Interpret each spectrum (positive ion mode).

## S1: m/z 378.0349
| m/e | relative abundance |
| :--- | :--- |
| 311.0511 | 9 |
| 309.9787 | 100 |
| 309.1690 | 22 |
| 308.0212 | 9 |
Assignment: Likely inorganic or metal-containing ion. A better scan would help confirm this. (p = 0.78). tR 14.4 min. CE 35.

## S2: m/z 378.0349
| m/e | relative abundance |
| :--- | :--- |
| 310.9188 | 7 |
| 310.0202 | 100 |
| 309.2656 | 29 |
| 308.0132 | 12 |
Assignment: Likely inorganic or metal-containing ion. A better scan would help confirm this. (p = 0.78). tR 14.4 min. CE 35.

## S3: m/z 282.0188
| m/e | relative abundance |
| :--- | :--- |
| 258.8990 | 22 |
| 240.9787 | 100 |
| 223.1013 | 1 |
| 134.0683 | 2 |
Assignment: Likely inorganic or metal-containing ion. (p = 0.65). tR 14.4 min. CE 35.

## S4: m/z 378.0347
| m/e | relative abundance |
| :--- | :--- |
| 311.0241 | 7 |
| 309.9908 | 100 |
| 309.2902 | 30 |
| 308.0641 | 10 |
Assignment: Likely inorganic or metal-containing ion. A better scan would help confirm this. (p = 0.78). tR 14.5 min. CE 35.

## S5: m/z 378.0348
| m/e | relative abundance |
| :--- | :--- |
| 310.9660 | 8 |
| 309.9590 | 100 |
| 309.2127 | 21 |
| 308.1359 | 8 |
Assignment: Likely inorganic or metal-containing ion. A better scan would help confirm this. (p = 0.78). tR 14.5 min. CE 35.

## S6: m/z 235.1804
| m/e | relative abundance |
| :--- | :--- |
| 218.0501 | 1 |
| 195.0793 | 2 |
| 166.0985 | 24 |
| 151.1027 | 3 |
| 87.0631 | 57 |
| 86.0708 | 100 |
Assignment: Best ion formula, uncertain: C14H23N2O+. Much of the strong signal is not assigned to this ion. tR 14.5 min. CE 35.

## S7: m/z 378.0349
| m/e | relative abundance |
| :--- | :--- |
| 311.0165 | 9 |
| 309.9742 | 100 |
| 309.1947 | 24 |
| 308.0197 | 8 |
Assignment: Likely inorganic or metal-containing ion. (p = 0.80). tR 14.5 min. CE 35.

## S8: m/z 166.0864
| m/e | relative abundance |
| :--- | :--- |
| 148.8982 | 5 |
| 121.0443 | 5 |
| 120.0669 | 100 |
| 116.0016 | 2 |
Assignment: Composition C9H12NO2+; not identified further. A better scan would help confirm this. Much of the strong signal is not assigned to this ion. tR 14.6 min. CE 35.

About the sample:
Listed for the study as a whole: Jatropha curcas, blank sample
MS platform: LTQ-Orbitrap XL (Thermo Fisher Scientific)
Sample: tissue: fruit; isolate: KDRI2022_SE15_JC0003; organism: Jatropha curcas; dev stage: stage 3
Project: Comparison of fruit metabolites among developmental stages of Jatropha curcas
